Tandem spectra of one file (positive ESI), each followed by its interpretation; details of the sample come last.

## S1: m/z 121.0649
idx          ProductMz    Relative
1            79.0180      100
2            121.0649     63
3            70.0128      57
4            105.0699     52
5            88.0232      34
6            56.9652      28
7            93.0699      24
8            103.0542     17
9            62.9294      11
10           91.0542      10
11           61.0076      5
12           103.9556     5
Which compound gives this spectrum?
Composition C8H9O+; not identified further. tR 234 s.

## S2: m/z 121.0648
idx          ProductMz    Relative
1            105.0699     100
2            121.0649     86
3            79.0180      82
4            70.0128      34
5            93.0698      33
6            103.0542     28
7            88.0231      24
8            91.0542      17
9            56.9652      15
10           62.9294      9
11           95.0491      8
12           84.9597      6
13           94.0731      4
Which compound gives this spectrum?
Composition C8H9O+; not identified further. tR 131 s.

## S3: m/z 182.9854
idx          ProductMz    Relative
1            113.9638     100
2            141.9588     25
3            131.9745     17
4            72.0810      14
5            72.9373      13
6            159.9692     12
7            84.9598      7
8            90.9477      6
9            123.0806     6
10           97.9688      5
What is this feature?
Likely inorganic or metal-containing ion. tR 215 s.

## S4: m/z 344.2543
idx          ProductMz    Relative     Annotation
1            86.0965      100          C5H12N+
2            185.1651     85           C10H21N2O+ loss of C7H13NO3
3            72.0810      78           C4H10N+
4            132.1021     41           C6H14NO2+
5            213.1599     34           C11H21N2O2+ loss of C6H13NO2
6            173.1287     27           C8H17N2O2+ loss of C9H17NO2
7            245.1859     13           C12H25N2O3+ loss of C5H9NO
8            157.1335     13           C8H17N2O+ loss of C9H17NO3
9            146.1178     11           C7H16NO2+ loss of C10H18N2O2
10           85.0285      11           C4H5O2+
11           129.1024     10           C6H13N2O+
12           186.1685     9
13           87.0999      5
14           201.1237     4            C9H17N2O3+ loss of C8H17NO
Which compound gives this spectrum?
[M+H]+ of C17H33N3O4; a weak lead is Val-Leu-Ile, CCC(C)C(NC(=O)C(CC(C)C)NC(=O)C(N)C(C)C)C(=O)O or something close to it. tR 176 s.
Chance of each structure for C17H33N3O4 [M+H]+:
- 6% Val-Ile-Ile, CCC(C)C(NC(=O)C(NC(=O)C(N)C(C)C)C(C)CC)C(=O)O
- 4% Val-Ile-Leu, CCC(C)C(NC(=O)C(N)C(C)C)C(=O)NC(CC(C)C)C(=O)O
- 3% Val-Leu-Ile, CCC(C)C(NC(=O)C(CC(C)C)NC(=O)C(N)C(C)C)C(=O)O
- 87% other

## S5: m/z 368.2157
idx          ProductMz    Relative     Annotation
1            368.2155     100          precursor
2            324.1891     17           C14H27N3NaO4+ loss of C2H4O
3            350.2046     4            C16H29N3NaO4+ loss of H2O
4            86.0965      3            C5H12N+
5            254.1558     3
6            168.0995     3            C7H15NNaO2+
7            267.1679     3            C12H24N2NaO3+ loss of C4H7NO2
8            70.0653      2            C4H8N+
9            325.1927     2
10           251.1366     2            C11H20N2NaO3+ loss of C5H11NO2
11           253.1522     2            C11H22N2NaO3+ loss of C5H9NO2
12           170.0602     2            C11H8NO+ loss of C5H23N2NaO4
13           152.0316     1            C5H7NNaO3+
14           255.1575     1
What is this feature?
Tentative composition C16H31N3NaO5+. tR 165 s.

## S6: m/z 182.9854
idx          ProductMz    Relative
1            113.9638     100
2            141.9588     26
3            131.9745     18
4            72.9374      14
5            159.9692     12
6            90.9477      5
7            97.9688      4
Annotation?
Likely inorganic or metal-containing ion. tR 154 s.

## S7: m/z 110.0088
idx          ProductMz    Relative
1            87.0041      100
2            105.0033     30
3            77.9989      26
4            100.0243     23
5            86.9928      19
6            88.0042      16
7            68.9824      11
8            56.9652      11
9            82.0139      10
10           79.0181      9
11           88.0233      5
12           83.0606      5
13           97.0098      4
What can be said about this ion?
Reads as magnesium adduct ion (MgC3H4NO2+). tR 210 s.

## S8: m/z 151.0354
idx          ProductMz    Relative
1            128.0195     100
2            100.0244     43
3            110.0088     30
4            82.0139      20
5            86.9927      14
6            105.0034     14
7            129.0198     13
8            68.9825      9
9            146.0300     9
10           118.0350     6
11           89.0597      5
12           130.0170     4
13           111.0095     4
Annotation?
Reads as magnesium adduct ion (MgC5H7N2O2+). tR 225 s.

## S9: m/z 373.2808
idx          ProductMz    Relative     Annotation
1            129.1024     100          C6H13N2O+
2            84.0808      55           C5H10N+
3            86.0964      17           C5H12N+
4            373.2807     16           precursor
5            72.0810      7            C4H10N+
6            130.1057     6
7            101.1074     6            C5H13N2+
8            161.0921     5            C6H13N2O3+
9            228.1707     5            C11H22N3O2+ loss of C7H15NO2
10           146.1180     5            C7H16NO2+
11           242.1862     4            C12H24N3O2+ loss of C6H13NO2
12           245.1856     4            C12H25N2O3+ loss of C6H12N2O
Annotation?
[M+H]+ of C18H36N4O4; a weak lead is Lys-Ile-Leu, CCC(C)C(NC(=O)C(N)CCCCN)C(=O)NC(CC(C)C)C(=O)O or something close to it. Class: Polypeptides. tR 121 s.

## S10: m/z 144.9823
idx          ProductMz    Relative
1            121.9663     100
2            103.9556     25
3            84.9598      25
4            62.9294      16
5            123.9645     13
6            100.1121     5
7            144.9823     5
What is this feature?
Likely inorganic or metal-containing ion. tR 192 s.

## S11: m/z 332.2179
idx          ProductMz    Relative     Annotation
1            173.1286     100          C8H17N2O2+ loss of C7H13NO3
2            86.0964      27           C5H12N+
3            201.1236     17           C9H17N2O3+ loss of C6H13NO2
4            174.1319     9
5            87.0553      7            C3H7N2O+
6            128.1071     6            C7H14NO+
7            60.0448      6            C2H6NO+
What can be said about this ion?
[M+H]+ of C15H29N3O5; a weak lead is Ser-Ile-Leu, CCC(C)C(NC(=O)C(N)CO)C(=O)NC(CC(C)C)C(=O)O or something close to it. tR 152 s.
Chance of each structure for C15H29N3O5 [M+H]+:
- 16% Ser-Ile-Ile, CCC(C)C(NC(=O)C(NC(=O)C(N)CO)C(C)CC)C(=O)O
- 10% Ser-Ile-Leu, CCC(C)C(NC(=O)C(N)CO)C(=O)NC(CC(C)C)C(=O)O
- 4% Ser-Leu-Leu, CC(C)CC(NC(=O)C(CC(C)C)NC(=O)C(N)CO)C(=O)O
- 4% Ser-Leu-Ile, CCC(C)C(NC(=O)C(CC(C)C)NC(=O)C(N)CO)C(=O)O
- 66% other

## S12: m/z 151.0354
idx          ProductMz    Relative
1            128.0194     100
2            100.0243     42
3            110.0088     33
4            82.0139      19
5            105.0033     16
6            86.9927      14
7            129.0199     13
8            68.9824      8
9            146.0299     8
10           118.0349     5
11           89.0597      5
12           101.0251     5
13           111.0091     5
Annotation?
Reads as magnesium adduct ion (MgC5H7N2O2+). tR 203 s.

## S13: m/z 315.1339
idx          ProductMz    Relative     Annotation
1            315.1336     100          precursor
2            85.0285      92           C4H5O2+
3            158.1175     31
4            91.8917      19
5            204.1234     17
6            88.0393      13           C3H6NO2+
7            136.0760     12           C8H10NO+ loss of C9H9NO3
8            64.9778      12
9            270.2427     12
10           269.1291     10           C16H17N2O2+ loss of CH2O2
11           60.0812      10           C3H10N+
12           95.0858      10           C7H11+
13           81.0701      10           C6H9+
14           144.1019     10           C7H14NO2+ loss of C10H5NO2
Annotation?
Composition C17H19N2O4+; not identified further. A better scan would help confirm this. tR 244 s.

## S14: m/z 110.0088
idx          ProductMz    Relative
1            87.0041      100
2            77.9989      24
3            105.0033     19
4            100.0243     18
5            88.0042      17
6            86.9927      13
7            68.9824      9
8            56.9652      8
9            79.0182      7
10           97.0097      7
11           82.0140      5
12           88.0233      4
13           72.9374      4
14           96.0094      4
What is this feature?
Reads as magnesium adduct ion (MgC3H4NO2+). tR 236 s.

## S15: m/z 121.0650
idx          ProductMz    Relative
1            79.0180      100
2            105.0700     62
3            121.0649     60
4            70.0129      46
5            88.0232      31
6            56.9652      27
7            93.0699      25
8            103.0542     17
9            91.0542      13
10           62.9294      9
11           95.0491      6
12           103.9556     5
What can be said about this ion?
Composition C8H9O+; not identified further. tR 211 s.

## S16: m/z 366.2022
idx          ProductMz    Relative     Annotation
1            120.0810     100          C8H10N+
2            207.1130     82           C11H15N2O2+ loss of C7H13NO3
3            86.0965      41           C5H12N+
4            235.1077     27           C12H15N2O3+ loss of C6H13NO2
5            267.1678     22
6            219.1340     21           C9H19N2O4+ loss of C9H9NO
7            253.1521     18
8            173.1287     14           C8H17N2O2+ loss of C10H11NO3
9            121.0843     13
10           136.0760     13           C8H10NO+
11           196.0972     11           C10H14NO3+ loss of C8H14N2O2
12           91.8909      11
13           154.0840     9
14           60.0449      9            C2H6NO+
Which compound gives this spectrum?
[M+H]+ of C18H27N3O5; a weak lead is Leu-Ser-Phe, CC(C)CC(N)C(=O)NC(CO)C(=O)NC(Cc1ccccc1)C(=O)O or something close to it. tR 168 s.

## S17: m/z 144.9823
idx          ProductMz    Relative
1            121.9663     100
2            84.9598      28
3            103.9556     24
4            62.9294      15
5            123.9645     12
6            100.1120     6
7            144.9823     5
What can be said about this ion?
Likely inorganic or metal-containing ion. tR 180 s.

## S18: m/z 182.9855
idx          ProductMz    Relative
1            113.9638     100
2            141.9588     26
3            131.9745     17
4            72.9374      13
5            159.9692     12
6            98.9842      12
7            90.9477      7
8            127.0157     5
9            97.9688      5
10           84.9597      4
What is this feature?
Likely inorganic or metal-containing ion. tR 187 s.

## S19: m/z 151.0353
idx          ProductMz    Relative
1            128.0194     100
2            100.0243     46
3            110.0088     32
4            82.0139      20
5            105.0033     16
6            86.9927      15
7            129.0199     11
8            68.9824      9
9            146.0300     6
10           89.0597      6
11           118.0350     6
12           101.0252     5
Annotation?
Reads as magnesium adduct ion (MgC5H7N2O2+). tR 181 s.

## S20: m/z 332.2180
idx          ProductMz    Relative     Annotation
1            86.0965      100          C5H12N+
2            74.0603      89           C3H8NO+
3            156.0768     72           C6H10N3O2+ loss of C9H20O3
4            72.0810      70           C4H10N+
5            173.1286     58           C8H17N2O2+ loss of C7H13NO3
6            187.1444     52           C9H19N2O2+ loss of C6H11NO3
7            110.0714     52           C5H8N3+
8            201.1237     50           C9H17N2O3+ loss of C6H13NO2
9            215.1390     44           C10H19N2O3+ loss of C5H11NO2
10           136.0760     42           C8H10NO+ loss of C7H20N2O4
11           237.1233     36           C12H17N2O3+ loss of C3H13NO2
12           219.1339     32           C9H19N2O4+ loss of C6H11NO
13           128.1072     32           C7H14NO+
14           233.1495     32           C10H21N2O4+ loss of C5H9NO
What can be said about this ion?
Ion C15H30N3O5+, likely [M+H]+ of C15H29N3O5; structure open. tR 138 s.
Chance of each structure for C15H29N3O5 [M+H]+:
- 7% Leu-Thr-Val, CC(C)CC(N)C(=O)NC(C(=O)NC(C(=O)O)C(C)C)C(C)O
- 7% Val-Thr-Leu, CC(C)CC(NC(=O)C(NC(=O)C(N)C(C)C)C(C)O)C(=O)O
- 86% other

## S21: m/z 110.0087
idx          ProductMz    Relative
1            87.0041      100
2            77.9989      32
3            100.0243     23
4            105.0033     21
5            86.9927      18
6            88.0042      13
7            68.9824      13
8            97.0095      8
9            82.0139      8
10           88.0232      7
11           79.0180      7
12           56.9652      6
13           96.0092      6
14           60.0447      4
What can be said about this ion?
Reads as magnesium adduct ion (MgC3H4NO2+). tR 221 s.

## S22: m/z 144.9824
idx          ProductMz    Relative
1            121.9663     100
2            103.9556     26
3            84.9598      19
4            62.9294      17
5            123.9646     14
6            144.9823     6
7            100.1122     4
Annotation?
Likely inorganic or metal-containing ion. tR 205 s.

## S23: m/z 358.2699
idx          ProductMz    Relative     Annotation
1            86.0965      100          C5H12N+
2            199.1808     45           C11H23N2O+ loss of C7H13NO3
3            132.1021     23           C6H14NO2+
4            227.1753     19           C12H23N2O2+ loss of C6H13NO2
5            72.0810      16           C4H10N+
6            185.1650     8            C10H21N2O+ loss of C8H15NO3
7            245.1859     8            C12H25N2O3+ loss of C6H11NO
8            87.0998      6
9            200.1844     5
10           146.1178     5            C7H16NO2+
What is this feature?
Ion C18H36N3O4+, likely [M+H]+ of C18H35N3O4; structure open. tR 191 s.
Chance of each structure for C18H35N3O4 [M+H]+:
- 15% Leu-leu-leu, CC(C)CC(N)C(=O)NC(CC(C)C)C(=O)NC(CC(C)C)C(=O)O
- 4% Ile-Ile-Ile, CCC(C)C(N)C(=O)NC(C(=O)NC(C(=O)O)C(C)CC)C(C)CC
- 81% other

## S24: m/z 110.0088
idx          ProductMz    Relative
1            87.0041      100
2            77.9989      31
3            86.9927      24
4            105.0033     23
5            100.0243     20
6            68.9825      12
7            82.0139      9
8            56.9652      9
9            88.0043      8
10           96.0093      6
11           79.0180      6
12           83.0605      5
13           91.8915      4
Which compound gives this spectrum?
Reads as magnesium adduct ion (MgC3H4NO2+). tR 199 s.

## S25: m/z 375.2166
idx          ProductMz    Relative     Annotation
1            185.0965     100          C13H13O+ loss of C9H18O4
2            135.0807     74           C9H11O+
3            281.1899     72           C20H25O+ loss of C2H6O4
4            83.0493      60           C5H7O+
5            161.0960     60           C11H13O+
6            107.0856     28           C8H11+
7            121.0650     27           C8H9O+
8            187.1117     27           C13H15O+ loss of C9H16O4
9            279.1744     25           C20H23O+ loss of C2H8O4
10           359.2218     24
11           109.1013     21           C8H13+
12           95.0855      20           C7H11+
13           263.1431     18           C19H19O+ loss of C3H12O4
14           173.0964     17           C12H13O+
Best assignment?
[M+H]+ of C22H30O5; best candidate, uncertain: methylprednisolone, CC1CC2C(C(O)CC3(C)C2CCC3(O)C(=O)CO)C2(C)C=CC(=O)C=C12. Class: Steroids and steroid derivatives. tR 208 s.
Chance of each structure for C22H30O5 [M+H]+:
- 56% methylprednisolone, CC1CC2C(C(O)CC3(C)C2CCC3(O)C(=O)CO)C2(C)C=CC(=O)C=C12
- 11% CC1=CC(=O)C=C2CCC3C(C(O)CC4(C)C3CCC4(O)C(=O)CO)C12C
- 8% CC1=CC2(C)C(=CC1=O)CCC1C2C(O)CC2(C)C1CCC2(O)C(=O)CO
- 4% CC1CC2=CC(=O)C=CC2(C)C2C(O)CC3(C)C(CCC3(O)C(=O)CO)C12
- 3% CC1CC2C(C(O)CC3(C)C2CC(C)C3(O)C(=O)O)C2(C)C=CC(=O)C=C12
- 18% other

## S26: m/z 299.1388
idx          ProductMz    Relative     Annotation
1            299.1388     100          precursor
2            271.1443     21           C16H19N2O2+ loss of CO
3            89.0597      19
4            133.0860     9
5            91.8904      6
6            284.1152     6            C16H16N2O3+•
7            85.0284      5            C4H5O2+
8            239.1172     5            C15H15N2O+ loss of C2H4O2
9            283.1753     4
10           225.1024     4            C14H13N2O+ loss of C3H6O2
11           240.1257     4            C15H16N2O+•
12           212.1309     3            C14H16N2+•
13           198.1146     3            C13H14N2+•
14           126.1279     3
Which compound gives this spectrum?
Ion C17H19N2O3+, likely [M+H]+ of C17H18N2O3; structure open. tR 218 s.

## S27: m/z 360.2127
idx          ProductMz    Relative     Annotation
1            118.0863     100          C5H12NO2+
2            215.1390     79           C10H19N2O3+ loss of C6H11NO3
3            197.1287     67           C10H17N2O2+ loss of C6H13NO4
4            72.0810      63           C4H10N+
5            86.0965      63           C5H12N+
6            129.0659     28           C5H9N2O2+
7            84.0444      18           C4H6NO+
8            70.0654      16           C4H8N+
9            225.1234     15           C11H17N2O3+ loss of C5H13NO3
10           243.1336     14           C11H19N2O4+ loss of C5H11NO2
11           102.0550     11           C4H8NO2+
12           198.1322     10
13           216.1424     9
14           170.1178     9            C9H16NO2+ loss of C7H14N2O4
What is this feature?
[M+H]+ of C16H29N3O6; a weak lead is Glu-Ile-Val, CCC(C)C(NC(=O)C(N)CCC(=O)O)C(=O)NC(C(=O)O)C(C)C or something close to it. Class: Polypeptides. tR 120 s.
Chance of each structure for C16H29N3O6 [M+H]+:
- 34% Glu-Ile-Val, CCC(C)C(NC(=O)C(N)CCC(=O)O)C(=O)NC(C(=O)O)C(C)C
- 9% Glu-Leu-Val, CC(C)CC(NC(=O)C(N)CCC(=O)O)C(=O)NC(C(=O)O)C(C)C
- 57% other

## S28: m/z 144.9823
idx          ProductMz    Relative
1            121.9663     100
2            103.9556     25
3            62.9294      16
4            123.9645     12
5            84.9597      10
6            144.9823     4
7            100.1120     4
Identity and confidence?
Likely inorganic or metal-containing ion. tR 227 s.

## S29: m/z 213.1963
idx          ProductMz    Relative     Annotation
1            213.1962     100          precursor
2            73.0399      95           C2H5N2O+ loss of C10H20
3            95.0855      42           C7H11+ loss of C5H14N2O
4            170.1903     40           C11H24N+ loss of HNCO
5            161.1324     28
6            97.1013      23           C7H13+ loss of C5H12N2O
7            81.0700      22           C6H9+ loss of C6H16N2O
8            83.0856      20           C6H11+ loss of C6H14N2O
9            69.0701      20           C5H9+ loss of C7H16N2O
10           88.0759      19           C4H10NO+ loss of C8H15N
11           97.0649      17           C6H9O+ loss of C6H16N2
12           61.0401      15
13           119.0860     14
14           179.1433     12
What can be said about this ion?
Ion C12H25N2O+, likely [M+H]+ of C12H24N2O; structure open. tR 229 s.
Chance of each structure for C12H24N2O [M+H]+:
- 20% C=CCCCCCCCCCNC(N)=O (in silico)
- 80% other

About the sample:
Source: Homo sapiens
Acquired on: Q Exactive
Preparation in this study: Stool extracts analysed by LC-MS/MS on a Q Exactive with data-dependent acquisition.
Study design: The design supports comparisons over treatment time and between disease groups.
Time: week 0
Material: feces
Clinical group: inflammatory bowel disease
Title: Untargeted Metabolomics Samples UCSD
MassIVE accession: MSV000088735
